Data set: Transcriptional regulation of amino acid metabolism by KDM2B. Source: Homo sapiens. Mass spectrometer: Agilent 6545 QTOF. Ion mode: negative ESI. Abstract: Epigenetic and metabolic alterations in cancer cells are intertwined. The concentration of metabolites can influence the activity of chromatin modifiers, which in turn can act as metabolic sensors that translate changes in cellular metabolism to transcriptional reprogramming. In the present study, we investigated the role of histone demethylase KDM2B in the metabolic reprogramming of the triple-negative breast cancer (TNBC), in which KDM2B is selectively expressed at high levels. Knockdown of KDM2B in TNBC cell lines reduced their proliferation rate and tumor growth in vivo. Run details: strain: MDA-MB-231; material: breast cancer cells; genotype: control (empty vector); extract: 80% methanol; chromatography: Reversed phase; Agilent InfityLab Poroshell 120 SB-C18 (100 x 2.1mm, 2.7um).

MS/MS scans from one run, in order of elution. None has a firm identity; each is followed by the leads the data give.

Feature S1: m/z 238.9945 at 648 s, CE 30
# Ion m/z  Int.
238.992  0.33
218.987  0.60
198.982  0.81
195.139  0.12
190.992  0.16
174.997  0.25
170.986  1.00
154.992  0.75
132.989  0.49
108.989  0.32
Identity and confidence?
Mass differences fit HF to 218.987. No formula scored well. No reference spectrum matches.

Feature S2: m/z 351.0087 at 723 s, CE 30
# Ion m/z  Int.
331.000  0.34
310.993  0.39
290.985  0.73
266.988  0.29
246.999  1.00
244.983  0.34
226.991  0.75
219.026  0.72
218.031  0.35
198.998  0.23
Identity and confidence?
Mass differences fit HF to 331.000, C2H4O2 to 290.985. No formula scored well. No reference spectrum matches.

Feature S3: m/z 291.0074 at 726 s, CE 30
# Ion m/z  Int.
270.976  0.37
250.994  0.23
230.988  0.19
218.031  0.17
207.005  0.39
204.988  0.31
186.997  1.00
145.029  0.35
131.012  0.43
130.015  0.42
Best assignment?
No formula scored well. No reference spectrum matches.

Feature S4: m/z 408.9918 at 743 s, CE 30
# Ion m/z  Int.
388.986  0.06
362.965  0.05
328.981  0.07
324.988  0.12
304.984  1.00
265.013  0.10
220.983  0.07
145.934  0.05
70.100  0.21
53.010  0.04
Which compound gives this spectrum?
Formula candidates: C16H9BrF3N4O-, score 0.28. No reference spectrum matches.

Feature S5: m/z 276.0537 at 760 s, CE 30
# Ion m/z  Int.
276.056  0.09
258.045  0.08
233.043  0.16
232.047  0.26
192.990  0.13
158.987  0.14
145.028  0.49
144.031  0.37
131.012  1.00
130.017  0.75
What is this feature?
Formula candidates: C13H11ClN3O2-, score 0.18. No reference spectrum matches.

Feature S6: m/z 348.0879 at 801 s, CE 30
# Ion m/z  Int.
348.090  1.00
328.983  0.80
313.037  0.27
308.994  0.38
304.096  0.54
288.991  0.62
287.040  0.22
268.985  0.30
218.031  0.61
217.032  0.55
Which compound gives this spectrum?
Mass differences fit CO2 to 304.096. No formula scored well. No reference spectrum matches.

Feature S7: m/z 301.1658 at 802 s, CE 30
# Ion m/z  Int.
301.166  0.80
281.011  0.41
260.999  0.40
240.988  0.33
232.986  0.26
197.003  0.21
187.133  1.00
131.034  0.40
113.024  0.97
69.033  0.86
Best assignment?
No formula scored well. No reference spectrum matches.

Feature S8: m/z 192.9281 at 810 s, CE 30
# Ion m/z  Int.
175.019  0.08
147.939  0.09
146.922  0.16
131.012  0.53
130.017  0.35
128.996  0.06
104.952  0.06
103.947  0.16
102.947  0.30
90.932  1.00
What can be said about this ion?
Likely inorganic or metal-containing ion.

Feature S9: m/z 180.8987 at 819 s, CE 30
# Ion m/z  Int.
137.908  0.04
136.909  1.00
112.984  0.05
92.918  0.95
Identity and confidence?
Likely inorganic or metal-containing ion.

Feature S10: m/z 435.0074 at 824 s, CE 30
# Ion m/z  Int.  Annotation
414.991  0.41
374.989  0.58
334.982  0.38
331.000  0.51
328.981  0.58
310.993  0.62
306.980  0.36
290.985  1.00
268.985  0.41  C7H4F7OS-
266.988  0.44
Best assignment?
Best ion formula, uncertain: C14H10F7N2O2S2-.

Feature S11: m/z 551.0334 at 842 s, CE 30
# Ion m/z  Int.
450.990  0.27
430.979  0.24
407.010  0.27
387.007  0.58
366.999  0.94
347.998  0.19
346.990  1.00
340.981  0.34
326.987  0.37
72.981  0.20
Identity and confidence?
No formula scored well. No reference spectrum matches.

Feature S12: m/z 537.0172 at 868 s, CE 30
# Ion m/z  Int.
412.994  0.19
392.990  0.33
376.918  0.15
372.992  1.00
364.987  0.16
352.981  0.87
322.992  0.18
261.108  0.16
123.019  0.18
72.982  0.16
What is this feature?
No formula scored well. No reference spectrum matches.

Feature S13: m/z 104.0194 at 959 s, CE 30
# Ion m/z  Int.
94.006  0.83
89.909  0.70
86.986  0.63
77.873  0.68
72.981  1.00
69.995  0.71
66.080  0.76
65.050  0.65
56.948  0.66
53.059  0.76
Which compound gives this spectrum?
Likely inorganic or metal-containing ion.

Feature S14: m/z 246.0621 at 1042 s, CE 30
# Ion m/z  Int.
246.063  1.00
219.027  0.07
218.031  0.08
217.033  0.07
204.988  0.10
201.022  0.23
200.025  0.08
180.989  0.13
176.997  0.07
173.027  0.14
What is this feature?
No formula scored well. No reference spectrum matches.

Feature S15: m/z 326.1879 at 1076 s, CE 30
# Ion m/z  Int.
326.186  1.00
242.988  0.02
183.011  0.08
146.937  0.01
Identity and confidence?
Best ion formula, uncertain: C18H29O3S-. Class: Benzene and substituted derivatives. What was isolated is the M+1 isotope of that ion.

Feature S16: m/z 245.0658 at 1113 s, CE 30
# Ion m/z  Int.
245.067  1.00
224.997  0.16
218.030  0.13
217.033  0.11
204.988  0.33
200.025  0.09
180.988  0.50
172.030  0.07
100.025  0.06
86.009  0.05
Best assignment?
Mass differences fit C2H4 to 217.033. No formula scored well. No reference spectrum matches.

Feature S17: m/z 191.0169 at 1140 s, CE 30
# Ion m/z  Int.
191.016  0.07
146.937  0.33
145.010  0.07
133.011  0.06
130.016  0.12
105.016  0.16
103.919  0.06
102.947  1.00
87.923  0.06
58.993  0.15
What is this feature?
Mass differences fit C3H2O3 to 105.016. No formula scored well. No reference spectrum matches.

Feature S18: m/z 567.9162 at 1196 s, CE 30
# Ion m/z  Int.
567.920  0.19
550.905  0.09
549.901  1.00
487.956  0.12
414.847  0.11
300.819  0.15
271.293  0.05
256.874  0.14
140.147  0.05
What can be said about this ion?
Likely inorganic or metal-containing ion.

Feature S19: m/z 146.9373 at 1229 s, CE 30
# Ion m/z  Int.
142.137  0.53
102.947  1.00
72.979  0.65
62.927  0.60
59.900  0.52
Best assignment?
Likely inorganic or metal-containing ion.

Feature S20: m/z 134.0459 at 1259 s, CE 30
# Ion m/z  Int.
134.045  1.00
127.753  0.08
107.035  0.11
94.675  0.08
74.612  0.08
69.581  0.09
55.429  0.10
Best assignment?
Composition C4H8NO4-; not identified further. This scan alone may not settle the call.

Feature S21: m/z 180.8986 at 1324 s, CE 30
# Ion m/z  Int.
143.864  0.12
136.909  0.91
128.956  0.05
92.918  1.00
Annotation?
Likely inorganic or metal-containing ion.

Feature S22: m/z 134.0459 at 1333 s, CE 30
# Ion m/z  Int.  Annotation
134.045  1.00  C4H8NO4- precursor
125.035  0.09
107.035  0.19  C3H7O4-
75.007  0.12  C2H3O3-
Identity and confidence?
C4H8NO4-; most likely C4H9NO4 as [M-H]-. No structure assigned.
Ranked candidates for C4H9NO4 [M-H]-: 3-amino-2,3-dihydroxybutanoic acid, CC(N)(O)C(O)C(=O)O 0.24; 2-(2-hydroxyethylamino)oxyacetic acid, O=C(O)CONCCO 0.04; 2-[2-(hydroxyamino)ethoxy]acetic acid, O=C(O)COCCNO 0.04; none of these 0.68

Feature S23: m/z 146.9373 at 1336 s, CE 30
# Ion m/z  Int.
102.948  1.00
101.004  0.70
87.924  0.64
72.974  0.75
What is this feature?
Likely inorganic or metal-containing ion.

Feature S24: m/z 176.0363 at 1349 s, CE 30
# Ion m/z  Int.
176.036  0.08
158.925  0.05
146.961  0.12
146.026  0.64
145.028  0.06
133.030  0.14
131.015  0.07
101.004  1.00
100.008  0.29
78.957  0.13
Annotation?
Mass differences fit HNCO to 133.030, C2H5NO2 to 101.004. No formula scored well. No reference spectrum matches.

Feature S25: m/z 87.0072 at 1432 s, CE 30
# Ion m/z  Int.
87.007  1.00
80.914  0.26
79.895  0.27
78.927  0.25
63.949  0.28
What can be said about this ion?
Likely inorganic or metal-containing ion.

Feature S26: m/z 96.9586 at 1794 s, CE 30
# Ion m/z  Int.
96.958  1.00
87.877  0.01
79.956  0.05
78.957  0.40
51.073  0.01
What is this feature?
Likely inorganic or metal-containing ion.
